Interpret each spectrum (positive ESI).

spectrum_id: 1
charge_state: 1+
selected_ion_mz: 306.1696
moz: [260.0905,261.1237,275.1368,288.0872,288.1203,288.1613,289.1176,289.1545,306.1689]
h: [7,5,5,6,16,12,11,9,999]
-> Best ion formula, uncertain: C17H24NO4+. A better scan would help confirm this. Observed at 0.7 min.

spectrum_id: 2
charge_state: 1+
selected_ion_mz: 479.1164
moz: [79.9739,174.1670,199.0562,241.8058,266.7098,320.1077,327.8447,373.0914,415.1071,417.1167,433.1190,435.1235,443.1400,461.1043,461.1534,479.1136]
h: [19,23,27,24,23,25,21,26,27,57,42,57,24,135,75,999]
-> Precursor loses H2O to 461.1043, HCl to 443.1400. Observed at 0.7 min.

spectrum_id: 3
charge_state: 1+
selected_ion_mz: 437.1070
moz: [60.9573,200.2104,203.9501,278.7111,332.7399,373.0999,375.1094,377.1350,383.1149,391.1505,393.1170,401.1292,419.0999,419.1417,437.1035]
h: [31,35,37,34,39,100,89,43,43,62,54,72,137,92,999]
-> Precursor loses HCl to 401.1292, CO2 to 393.1170. Observed at 0.7 min.

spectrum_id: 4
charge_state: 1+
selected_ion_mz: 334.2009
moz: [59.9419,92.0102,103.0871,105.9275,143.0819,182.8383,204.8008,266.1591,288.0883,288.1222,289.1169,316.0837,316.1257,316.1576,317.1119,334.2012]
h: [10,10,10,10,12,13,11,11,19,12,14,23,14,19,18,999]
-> Best ion formula, uncertain: C19H28NO4+. A better scan would help confirm this. Observed at 0.8 min.

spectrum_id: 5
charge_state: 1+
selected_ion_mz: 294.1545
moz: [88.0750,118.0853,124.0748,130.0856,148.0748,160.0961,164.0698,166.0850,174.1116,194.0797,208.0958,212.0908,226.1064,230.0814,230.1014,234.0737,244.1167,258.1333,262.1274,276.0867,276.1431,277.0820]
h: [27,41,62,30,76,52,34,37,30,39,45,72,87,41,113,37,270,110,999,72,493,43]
label: [null,"C5H12NO2+","C7H10NO+",null,"C9H10NO+","C7H14NO3+",null,null,null,null,"C11H14NO3+ (loss of CH10O4)","C10H14NO4+ (loss of C2H10O3)","C11H16NO4+ (loss of CH8O3)",null,"C10H16NO5+ (loss of C2H8O2)",null,"C11H18NO5+ (loss of CH6O2)","C12H20NO5+ (loss of 2 H2O)","C11H20NO6+ (loss of CH4O)",null,"C12H22NO6+ (loss of H2O)",null]
-> Best ion formula, uncertain: C12H24NO7+. A better scan would help confirm this. Estimated probability 0.73. Observed at 0.9 min.

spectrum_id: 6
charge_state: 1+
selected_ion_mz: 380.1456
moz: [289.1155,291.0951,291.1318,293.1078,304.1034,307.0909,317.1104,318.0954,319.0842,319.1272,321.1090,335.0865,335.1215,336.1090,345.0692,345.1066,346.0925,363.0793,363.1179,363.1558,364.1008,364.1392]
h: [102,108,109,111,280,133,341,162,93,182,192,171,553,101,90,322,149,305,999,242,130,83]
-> Precursor loses NH3 to 363.1179, C2H7N to 335.0865. Observed at 0.9 min.

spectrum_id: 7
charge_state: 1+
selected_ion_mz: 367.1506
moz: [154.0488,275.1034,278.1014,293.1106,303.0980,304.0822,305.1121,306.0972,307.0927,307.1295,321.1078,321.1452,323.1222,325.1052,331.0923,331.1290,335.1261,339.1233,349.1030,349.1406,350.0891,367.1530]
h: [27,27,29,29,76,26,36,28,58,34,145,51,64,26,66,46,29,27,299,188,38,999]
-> Precursor loses H2O to 349.1406, 2 H2O to 331.1290, CH2O2 to 321.1452, C2H6O to 321.1078. Low-mass fragments fit 154.0488 C7H8NO3+. Observed at 0.9 min.

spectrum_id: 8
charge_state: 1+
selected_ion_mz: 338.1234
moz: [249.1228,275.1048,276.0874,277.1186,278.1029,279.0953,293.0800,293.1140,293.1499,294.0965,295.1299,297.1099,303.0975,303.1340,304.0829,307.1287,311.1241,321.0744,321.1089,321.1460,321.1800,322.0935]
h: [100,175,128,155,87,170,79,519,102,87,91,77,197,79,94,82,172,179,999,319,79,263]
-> Likely metal adduct ion. Estimated probability 0.65. Observed at 1.1 min.

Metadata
Source given for the study: environmental samples
Mass spectrometer: Q Exactive
Study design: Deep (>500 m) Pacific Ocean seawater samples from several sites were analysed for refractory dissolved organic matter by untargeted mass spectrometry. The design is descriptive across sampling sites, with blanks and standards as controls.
This injection: material: deep seawater dissolved organic matter; setting: California Current Ecosystem, deep water (>500 m)
Project: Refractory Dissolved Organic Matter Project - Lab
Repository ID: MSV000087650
